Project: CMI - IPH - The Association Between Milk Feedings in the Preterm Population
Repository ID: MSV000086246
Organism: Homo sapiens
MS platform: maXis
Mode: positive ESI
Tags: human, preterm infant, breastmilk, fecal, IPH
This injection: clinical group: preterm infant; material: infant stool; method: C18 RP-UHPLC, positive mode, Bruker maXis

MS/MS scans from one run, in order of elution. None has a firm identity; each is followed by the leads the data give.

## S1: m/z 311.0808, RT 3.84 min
> 92.0494 12 C6H6N+ (*c1ccc(N)cc1)
> 108.0445 36 C6H6NO+
> 127.0510 4
> 141.0533 4
> 149.0608 5
> 154.0606 10 C6H8N3O2+ (*Nc1cc(OC)nc(OC)n1)
> 155.0683 6
> 156.0108 38 C6H6NO2S+ (*S(=O)(=O)c1ccc(N)cc1)
> 156.0764 100 C6H10N3O2+ (*Nc1cc(OC)nc(OC)n1)
> 157.0797 5
> 173.0573 10
> 218.0227 9 C6H8N3O4S+ (*S(=O)(=O)Nc1cc(OC)nc(OC)n1)
> 230.0809 4
> 245.1024 12 C12H13N4O2+
> 311.0802 20 precursor
ID: [M+H]+ of C12H14N4O4S, probably Sulfadimethoxine, COc1cc(NS(=O)(=O)c2ccc(N)cc2)nc(OC)n1. Confidence 0.79.
Structure candidates for C12H14N4O4S [M+H]+, most likely first: Sulfadimethoxine, COc1cc(NS(=O)(=O)c2ccc(N)cc2)nc(OC)n1 (79%) | sulphamoprine, COc1cc(OC)nc(NS(=O)(=O)c2ccc(N)cc2)n1 (9%) | Sulfadoxine, COc1ncnc(NS(=O)(=O)c2ccc(N)cc2)c1OC (5%) | other (7%)

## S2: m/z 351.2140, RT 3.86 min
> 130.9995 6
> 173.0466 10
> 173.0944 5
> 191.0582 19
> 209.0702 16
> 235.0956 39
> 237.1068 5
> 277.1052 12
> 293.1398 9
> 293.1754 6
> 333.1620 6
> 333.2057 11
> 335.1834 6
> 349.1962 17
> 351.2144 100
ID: Best ion formula, uncertain: C18H32NaO5+. A better scan would help confirm this.

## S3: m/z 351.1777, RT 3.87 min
> 105.0333 8 C7H5O+
> 119.0866 8
> 131.0006 10
> 137.0959 8 C9H13O+
> 145.1028 7
> 149.0575 6 C7H10NaO2+
> 191.0598 10
> 193.0865 7 C11H13O3+
> 209.0713 11
> 235.0932 100 C11H16NaO4+
> 236.0996 16
> 277.1033 15 C13H18NaO5+
> 293.1335 12
> 293.1708 11 C15H26NaO4+
> 333.2035 23
> 349.1666 13
> 349.2014 18
> 351.1770 56 precursor
ID: Best ion formula, uncertain: C17H28NaO6+. The call may need more than this one scan. Confidence 0.62.

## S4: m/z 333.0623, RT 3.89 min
> 105.0336 36 C7H5O+
> 123.0800 6 C8H11O+
> 125.0601 7 C7H9O2+
> 149.0115 5
> 149.0601 100 C9H9O2+
> 150.0639 11
> 181.0520 5
> 227.1158 6
> 241.0980 6
> 255.1115 15
> 333.0624 6 precursor
ID: [M+Na]+ of C12H14N4O4S, probably Sulfadimethoxine, COc1cc(NS(=O)(=O)c2ccc(N)cc2)nc(OC)n1. This ion alone may not settle the call. Confidence 0.74.

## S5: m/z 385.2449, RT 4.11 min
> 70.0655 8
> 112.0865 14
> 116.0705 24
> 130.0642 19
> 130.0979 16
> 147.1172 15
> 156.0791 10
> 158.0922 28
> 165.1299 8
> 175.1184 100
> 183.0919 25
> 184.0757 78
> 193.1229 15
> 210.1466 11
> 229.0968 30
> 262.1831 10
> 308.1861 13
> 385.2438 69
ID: Low-mass fragments fit 158.0922 C6H12N3O2+, 147.1172 C11H15+, 116.0705 C5H10NO2+, 112.0865 C5H10N3+, 70.0655 C4H8N+. Formula candidates: C18H33N4O5+ (score 0.09, explains 70%).

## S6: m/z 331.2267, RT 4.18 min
> 85.0288 22 C4H5O2+
> 97.0663 14
> 105.0338 38 C7H5O+
> 107.0511 6
> 109.0635 10
> 123.0802 7 C8H11O+
> 145.0495 6
> 147.1183 6
> 149.0598 100 C9H9O2+
> 149.0951 8 C10H13O+
> 150.0614 15
> 211.0742 5
> 212.0886 5
ID: Best ion formula, uncertain: C21H31O3+. The call may need more than this one scan. Confidence 0.68.
Structure candidates for C21H30O3 [M+H]+, most likely first: hydroxyprogesterone, CC(=O)C1(O)CCC2C3CCC4=CC(=O)CCC4(C)C3CCC21C (8%) | 16alpha-hydroxyprogesterone, CC(=O)C1C(O)CC2C3CCC4=CC(=O)CCC4(C)C3CCC21C (6%) | 21-hydroxyprogesterone64-85-7, CC12CCC(=O)C=C1CCC1C2CCC2(C)C(C(=O)CO)CCC12 (4%) | CC(=O)C1CCC2(O)C3CCC4=CC(=O)CCC4(C)C3CCC12C (3%) | other (79%)

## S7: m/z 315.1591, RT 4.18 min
> 95.0855 4
> 105.0336 49 C7H5O+
> 107.0484 11 C7H7O+
> 119.0494 4
> 133.0645 11 C9H9O+
> 147.0433 6 C9H7O2+
> 149.0594 100 C9H9O2+
> 150.0625 4
> 211.0739 11
> 237.0924 5
> 247.0831 4
> 249.0921 3
> 253.0812 3
ID: Best ion formula, uncertain: C19H23O4+. Confidence 0.58.

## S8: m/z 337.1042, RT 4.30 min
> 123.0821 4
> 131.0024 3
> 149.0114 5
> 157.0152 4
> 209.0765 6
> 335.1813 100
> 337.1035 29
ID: Ion formula C18H18NaO5+; adduct and structure open. This ion alone may not settle the call. Some main peaks are unassigned, so the spectrum may be mixed.

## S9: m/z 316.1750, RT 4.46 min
> 85.0288 16 C4H5O2+
> 95.0483 3
> 97.0650 3
> 105.0333 57 C7H5O+
> 105.0677 3
> 106.0369 11
> 106.0479 9
> 133.1006 5 C10H13+
> 147.1192 8
> 149.0591 100 C9H9O2+
> 150.0622 14
> 193.1239 4
> 227.1205 9
> 255.1115 3
ID: Ion formula C15H26NO6+; adduct and structure open. A better scan would help confirm this. Confidence 0.96.

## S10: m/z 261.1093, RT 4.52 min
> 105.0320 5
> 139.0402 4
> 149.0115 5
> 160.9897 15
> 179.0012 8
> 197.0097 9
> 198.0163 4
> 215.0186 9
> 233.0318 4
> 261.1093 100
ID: Ion formula C13H18NaO4+; adduct and structure open. This ion alone may not settle the call.

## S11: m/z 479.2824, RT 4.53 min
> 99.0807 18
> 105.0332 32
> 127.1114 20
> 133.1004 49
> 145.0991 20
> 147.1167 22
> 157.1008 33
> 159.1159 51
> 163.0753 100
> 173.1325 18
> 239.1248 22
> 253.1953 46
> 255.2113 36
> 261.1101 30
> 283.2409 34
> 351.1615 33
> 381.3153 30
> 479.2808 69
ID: Low-mass fragments fit 173.1325 C13H17+, 157.1008 C12H13+, 147.1167 C11H15+, 133.1004 C10H13+, 127.1114 C8H15O+, 99.0807 C6H11O+.

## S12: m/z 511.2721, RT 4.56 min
> 105.0701 24 C8H9+
> 131.0855 24 C10H11+
> 133.1007 38 C10H13+
> 145.1012 35 C11H13+
> 147.1164 35 C11H15+
> 157.1009 32 C12H13+
> 159.1170 35 C12H15+
> 213.1624 22
> 239.1780 25
> 253.1949 56 C19H25+
> 255.2110 72 C19H27+
> 261.1088 33
> 273.2209 20 C19H29O+
> 297.2199 100 C21H29O+
> 298.2224 19
> 315.2327 53
> 351.1641 19
> 395.2921 45
ID: Best ion formula, uncertain: C27H43O7S+. A better scan would help confirm this. Confidence 0.75.

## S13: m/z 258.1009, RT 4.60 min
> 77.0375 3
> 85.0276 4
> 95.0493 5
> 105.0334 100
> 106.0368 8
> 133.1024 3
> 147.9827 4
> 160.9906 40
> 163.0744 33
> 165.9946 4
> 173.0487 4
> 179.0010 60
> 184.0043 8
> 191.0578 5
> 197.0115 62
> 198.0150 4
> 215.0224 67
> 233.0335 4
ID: Probably not a sample metabolite as such: calcium adduct ion, CaC10H20NO4+. Confidence 0.52.

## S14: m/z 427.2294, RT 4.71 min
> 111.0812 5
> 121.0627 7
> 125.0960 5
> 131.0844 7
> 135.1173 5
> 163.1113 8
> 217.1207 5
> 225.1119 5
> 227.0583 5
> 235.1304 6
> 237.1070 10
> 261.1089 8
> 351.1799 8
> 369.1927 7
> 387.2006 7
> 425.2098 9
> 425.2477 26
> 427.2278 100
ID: Low-mass fragments fit 163.1113 C11H15O+, 125.0960 C8H13O+.

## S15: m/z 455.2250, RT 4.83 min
> 107.0870 5
> 123.0405 8 C5H8NaO2+
> 125.0945 7 C6H14NaO+
> 131.0020 5
> 147.1164 5 C11H15+
> 155.0805 4
> 171.0988 7 C7H16NaO3+
> 179.0653 6
> 209.0792 10
> 211.0930 25 C9H16NaO4+
> 212.0969 5
> 245.1378 7 C12H21O5+
> 253.1030 4
> 261.1095 5 C13H18NaO4+
> 267.1198 32 C12H20NaO5+
> 453.2423 6
> 453.2828 9
> 455.2244 100 precursor
ID: Best ion formula, uncertain: C21H36NaO9+. Confidence 0.90.

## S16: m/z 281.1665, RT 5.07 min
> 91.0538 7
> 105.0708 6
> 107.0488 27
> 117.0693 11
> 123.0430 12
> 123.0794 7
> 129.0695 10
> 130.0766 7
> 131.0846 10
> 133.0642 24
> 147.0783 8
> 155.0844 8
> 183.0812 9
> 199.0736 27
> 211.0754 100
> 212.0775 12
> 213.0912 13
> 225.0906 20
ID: Low-mass fragments fit 117.0693 C9H9+, 107.0488 C7H7O+, 91.0538 C7H7+.

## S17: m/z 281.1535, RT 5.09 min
> 105.0325 9 C7H5O+
> 105.0705 16 C8H9+
> 107.0494 38 C7H7O+
> 117.0692 22 C9H9+
> 123.0418 18
> 129.0690 10 C10H9+
> 130.0754 11
> 133.0650 31 C9H9O+
> 147.0794 13 C10H11O+
> 183.0802 17 C13H11O+
> 197.0593 10 C13H9O2+
> 199.0755 40 C13H11O2+
> 207.0817 9
> 211.0741 100 C14H11O2+
> 212.0796 14
> 213.0911 15 C14H13O2+
> 225.0897 12 C15H13O2+
> 281.1495 9
ID: Ion C19H21O2+, likely [M+H]+ of C19H20O2; structure open. Confidence 0.80.
Structure candidates for C19H20O2 [M+H]+, most likely first: Oc1ccc2cc1Oc1ccc(cc1)CCCC=CCC2 (46%) | other (54%)

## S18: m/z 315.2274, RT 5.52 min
> 87.0557 9 C3H7N2O+
> 95.0865 5
> 97.0648 4
> 97.1014 12 C7H13+
> 105.0338 63 C7H5O+
> 106.0351 4
> 109.1008 6 C8H13+
> 116.0341 8 C4H6NO3+
> 123.1175 5 C9H15+
> 125.0933 5
> 133.0613 15 C4H9N2O3+
> 139.0068 5
> 149.0589 100 C9H9O2+
> 150.0643 10
> 159.1140 4
> 171.0998 4
> 183.1713 4
> 200.2009 19 C12H26NO+
ID: Best ion formula, uncertain: C16H31N2O4+. The call may need more than this one scan. Confidence 0.74.

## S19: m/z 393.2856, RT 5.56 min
> 209.1272 6 C11H17N2O2+
> 275.1761 4
> 292.2035 9
> 293.1862 9 C16H25N2O3+
> 302.1870 14 C19H26O3+•
> 303.1877 3
> 376.2588 100 C21H34N3O3+
> 377.2622 27
> 378.2674 5
> 391.2440 4
ID: Tentatively CC(C)(C)C(=O)Nc1cc(NC(=O)C(C)(C)C)cc(NC(=O)C(C)(C)C)c1 (C21H33N3O3, [M+NH4]+). Confidence 0.67.
Structure candidates for C21H33N3O3 [M+NH4]+, most likely first: CC(C)(C)C(=O)Nc1cc(NC(=O)C(C)(C)C)cc(NC(=O)C(C)(C)C)c1 (67%) | N-[3,5-bis(2-methylbutanoylamino)phenyl]-2-methylbutanamide, CCC(C)C(=O)Nc1cc(NC(=O)C(C)CC)cc(NC(=O)C(C)CC)c1 (5%) | other (28%)

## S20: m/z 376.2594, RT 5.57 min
> 120.0797 13 C8H10N+
> 125.0707 4 C6H9N2O+
> 126.0545 3 C6H8NO2+
> 147.0448 2 C9H7O2+
> 149.0585 5
> 208.1428 7
> 209.1273 30 C11H17N2O2+
> 210.1300 3
> 218.1285 16 C12H16N3O+
> 219.1121 4 C12H15N2O2+
> 275.1748 19 C16H23N2O2+
> 292.2022 37 C16H26N3O2+
> 293.1864 20 C16H25N2O3+
> 294.1865 4
> 302.1849 32 C17H24N3O2+
> 303.1884 8
> 358.2479 3 C21H32N3O2+
> 376.2589 100 precursor
ID: Tentatively CC(C)(C)C(=O)Nc1cc(NC(=O)C(C)(C)C)cc(NC(=O)C(C)(C)C)c1 (C21H33N3O3, [M+H]+). Confidence 0.69.
Structure candidates for C21H33N3O3 [M+H]+, most likely first: CC(C)(C)C(=O)Nc1cc(NC(=O)C(C)(C)C)cc(NC(=O)C(C)(C)C)c1 (69%) | other (31%)

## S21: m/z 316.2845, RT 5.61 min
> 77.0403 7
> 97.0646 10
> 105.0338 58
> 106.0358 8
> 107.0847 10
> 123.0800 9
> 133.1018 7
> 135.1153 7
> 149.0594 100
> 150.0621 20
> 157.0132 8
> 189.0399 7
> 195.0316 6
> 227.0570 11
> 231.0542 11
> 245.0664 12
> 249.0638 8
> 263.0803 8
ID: Ion formula C18H38NO3+; adduct and structure open. A better scan would help confirm this.

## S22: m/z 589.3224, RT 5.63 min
> 97.1003 18 C7H13+
> 125.0965 33 C8H13O+
> 153.0913 19 C9H13O2+
> 157.0847 22 C8H13O3+
> 171.1028 30
> 189.1115 31 C9H17O4+
> 213.1104 38
> 227.1272 100 C12H19O4+
> 245.1379 15 C12H21O5+
> 365.1984 13
> 383.2075 44
> 397.2204 31 C21H33O7+
> 397.3104 28 C27H41O2+
> 401.2186 48
> 402.2228 15
> 415.2268 21
> 553.2991 15 C29H45O10+
> 571.3113 22 C29H47O11+
ID: Best ion formula, uncertain: C29H49O12+.

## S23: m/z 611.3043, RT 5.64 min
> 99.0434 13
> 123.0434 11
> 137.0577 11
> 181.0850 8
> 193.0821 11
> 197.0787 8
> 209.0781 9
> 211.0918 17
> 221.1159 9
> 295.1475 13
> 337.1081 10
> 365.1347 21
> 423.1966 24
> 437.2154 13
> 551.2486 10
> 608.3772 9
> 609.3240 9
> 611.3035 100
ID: Ion formula C29H48NaO12+; adduct and structure open. This ion alone may not settle the call.

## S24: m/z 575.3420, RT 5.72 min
> 97.1016 24 C7H13+
> 125.0954 70 C8H13O+
> 143.1064 17 C8H15O2+
> 153.0923 13
> 171.1005 71 C9H15O3+
> 189.1108 62
> 227.1270 100 C12H19O4+
> 228.1293 12
> 245.1383 34 C12H21O5+
> 337.1068 12
> 369.2263 45 C20H33O6+
> 387.2361 46 C20H35O7+
> 388.2413 13
> 397.2221 13 C21H33O7+
> 415.2315 35 C21H35O8+
> 539.3215 21 C29H47O9+
> 557.3279 20
> 558.3329 10
ID: Best ion formula, uncertain: C29H51O11+.

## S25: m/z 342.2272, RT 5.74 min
> 81.0718 9
> 86.0972 38 C5H12N+
> 97.0650 8 C6H9O+
> 105.0333 100 C7H5O+
> 105.0698 14 C8H9+
> 107.0859 12 C8H11+
> 109.0662 9
> 132.1027 16 C6H14NO2+
> 133.0998 21
> 135.1167 8 C10H15+
> 147.1160 36 C11H15+
> 148.1208 9
> 163.0756 62 C10H11O2+
> 165.1270 22 C11H17O+
> 175.1104 10
> 193.1184 15
> 210.1499 14
> 278.2131 12
ID: Best ion formula, uncertain: C18H32NO5+. Confidence 0.54.
